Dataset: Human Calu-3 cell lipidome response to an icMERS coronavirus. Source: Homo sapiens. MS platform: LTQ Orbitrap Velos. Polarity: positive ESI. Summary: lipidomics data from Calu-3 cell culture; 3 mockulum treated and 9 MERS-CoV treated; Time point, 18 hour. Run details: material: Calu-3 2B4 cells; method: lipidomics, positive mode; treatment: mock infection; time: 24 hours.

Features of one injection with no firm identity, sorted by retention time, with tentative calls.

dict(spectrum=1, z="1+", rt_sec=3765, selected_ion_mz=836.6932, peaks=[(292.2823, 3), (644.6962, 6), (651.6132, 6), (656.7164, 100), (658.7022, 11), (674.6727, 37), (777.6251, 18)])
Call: Composition C50H94NO8+; not identified further. Likely class: Sphingolipids. This scan alone may not settle the call. (p = 0.90).
Fragment ions: 674.6727 C49H86+•; 777.6251 C47H85O8+ loss of C3H9N

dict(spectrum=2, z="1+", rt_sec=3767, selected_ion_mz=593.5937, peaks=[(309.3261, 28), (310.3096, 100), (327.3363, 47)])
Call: [M+H]+ of C38H76N2O2; probably CCCCCCCCCCCCCCCCCC(=O)NCCNC(=O)CCCCCCCCCCCCCCCCC or a near isomer. Likely class: Fatty Acyls. (p = 0.75).
Chance of each structure for C38H76N2O2 [M+H]+: CCCCCCCCCCCCCCCCCC(=O)NCCNC(=O)CCCCCCCCCCCCCCCCC, p=0.75; other, p=0.25
Fragment ions: 309.3261 C20H41N2+; 310.3096 C20H40NO+; 327.3363 C20H43N2O+

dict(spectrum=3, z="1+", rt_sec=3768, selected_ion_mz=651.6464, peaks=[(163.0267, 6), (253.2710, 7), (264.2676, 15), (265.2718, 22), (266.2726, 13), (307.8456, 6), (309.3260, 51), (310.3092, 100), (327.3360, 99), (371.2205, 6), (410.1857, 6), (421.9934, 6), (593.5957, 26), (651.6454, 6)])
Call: Likely inorganic or metal-containing ion. This scan alone may not settle the call. (p = 0.78)

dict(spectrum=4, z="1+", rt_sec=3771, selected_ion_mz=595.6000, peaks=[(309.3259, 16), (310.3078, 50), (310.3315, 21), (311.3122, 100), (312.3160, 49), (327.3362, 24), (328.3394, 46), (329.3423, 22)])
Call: Tentative composition C38H77N2O2+. The selected precursor is its M+2 isotope peak.

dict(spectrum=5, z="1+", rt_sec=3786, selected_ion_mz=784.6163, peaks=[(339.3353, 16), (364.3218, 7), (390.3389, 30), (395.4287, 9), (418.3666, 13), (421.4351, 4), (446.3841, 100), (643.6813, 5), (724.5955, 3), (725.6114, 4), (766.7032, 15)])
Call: Tentative composition C45H87NO7P+. This scan alone may not settle the call.

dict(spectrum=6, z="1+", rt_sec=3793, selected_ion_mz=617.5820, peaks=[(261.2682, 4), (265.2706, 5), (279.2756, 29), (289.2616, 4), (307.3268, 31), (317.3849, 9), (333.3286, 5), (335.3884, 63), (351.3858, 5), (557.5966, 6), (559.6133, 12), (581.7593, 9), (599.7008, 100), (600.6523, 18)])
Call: Tentative composition C41H77O3+. This scan alone may not settle the call. Much of the strong signal is not assigned to this ion.

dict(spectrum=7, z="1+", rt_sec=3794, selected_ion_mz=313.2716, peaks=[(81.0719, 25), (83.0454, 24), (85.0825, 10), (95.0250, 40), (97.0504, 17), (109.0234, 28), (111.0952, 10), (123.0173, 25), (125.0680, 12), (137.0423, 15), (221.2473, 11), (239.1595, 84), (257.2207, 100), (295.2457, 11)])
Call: Tentative composition C19H37O3+. This scan alone may not settle the call. Much of the strong signal is not assigned to this ion.

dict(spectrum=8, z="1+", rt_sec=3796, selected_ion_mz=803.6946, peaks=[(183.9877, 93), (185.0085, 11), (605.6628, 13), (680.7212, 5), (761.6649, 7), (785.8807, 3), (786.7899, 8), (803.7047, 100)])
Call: Tentative composition C46H96N2O6P+.

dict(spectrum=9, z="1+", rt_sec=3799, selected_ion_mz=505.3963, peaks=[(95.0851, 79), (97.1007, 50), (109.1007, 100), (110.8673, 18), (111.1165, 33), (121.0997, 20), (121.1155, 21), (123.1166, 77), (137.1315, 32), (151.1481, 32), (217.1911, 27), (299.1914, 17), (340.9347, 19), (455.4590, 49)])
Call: Tentative composition C30H53N2O4+. This scan alone may not settle the call. (p = 0.71).
Fragment ions: 95.0851 C7H11+; 97.1007 C7H13+; 109.1007 C8H13+; 111.1165 C8H15+; 123.1166 C9H15+; 137.1315 C10H17+; 151.1481 C11H19+; 217.1911 C11H25N2O2+

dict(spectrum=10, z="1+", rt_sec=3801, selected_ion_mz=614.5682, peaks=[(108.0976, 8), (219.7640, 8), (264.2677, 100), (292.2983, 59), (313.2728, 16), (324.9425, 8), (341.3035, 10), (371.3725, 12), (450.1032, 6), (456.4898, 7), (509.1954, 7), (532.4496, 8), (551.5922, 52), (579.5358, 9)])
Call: Composition C37H76NO5+; not identified further. Likely class: Glycerolipids. This scan alone may not settle the call. (p = 0.95).
Fragment ions: 264.2677 C18H34N+; 292.2983 C20H38N+; 313.2728 C19H37O3+; 341.3035 C21H41O3+

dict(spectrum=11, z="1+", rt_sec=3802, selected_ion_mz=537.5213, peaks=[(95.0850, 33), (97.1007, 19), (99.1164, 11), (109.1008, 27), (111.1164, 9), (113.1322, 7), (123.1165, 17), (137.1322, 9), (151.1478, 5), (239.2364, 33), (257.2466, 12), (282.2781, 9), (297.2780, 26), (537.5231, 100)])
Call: Ranked ion formulas (unconfirmed): C35H69O3+, score 0.80. Top candidate: [M+H]+ of C35H68O3. If C35H69O3+: peaks explained: 297.2780 C19H37O2+, 257.2466 C16H33O2+, 239.2364 C16H31O+, 151.1478 C11H19+, 137.1322 C10H17+, 123.1165 C9H15+, 113.1322 C8H17+, 111.1164 C8H15+, 109.1008 C8H13+, 99.1164 C7H15+, 97.1007 C7H13+, 95.0850 C7H11+.

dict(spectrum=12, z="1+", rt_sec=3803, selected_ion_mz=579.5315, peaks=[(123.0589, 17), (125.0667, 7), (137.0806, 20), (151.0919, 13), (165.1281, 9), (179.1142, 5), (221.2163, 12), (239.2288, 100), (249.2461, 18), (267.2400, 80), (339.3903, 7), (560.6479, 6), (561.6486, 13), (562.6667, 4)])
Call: Composition C37H71O4+; not identified further. This scan alone may not settle the call.

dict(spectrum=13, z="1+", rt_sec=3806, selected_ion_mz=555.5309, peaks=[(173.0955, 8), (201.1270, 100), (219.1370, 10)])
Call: Tentative composition C35H71O4+. This scan alone may not settle the call.

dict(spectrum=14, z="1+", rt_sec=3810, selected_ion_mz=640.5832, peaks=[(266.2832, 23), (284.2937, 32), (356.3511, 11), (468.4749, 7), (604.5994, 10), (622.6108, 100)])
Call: Composition C39H78NO5+; not identified further. Much of the strong signal is not assigned to this ion.

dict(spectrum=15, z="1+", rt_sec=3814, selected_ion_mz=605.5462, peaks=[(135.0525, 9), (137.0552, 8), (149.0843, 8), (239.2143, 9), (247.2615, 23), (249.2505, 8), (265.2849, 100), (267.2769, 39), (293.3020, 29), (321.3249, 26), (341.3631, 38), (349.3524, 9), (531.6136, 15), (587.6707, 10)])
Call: Tentative composition C39H73O4+. This scan alone may not settle the call.
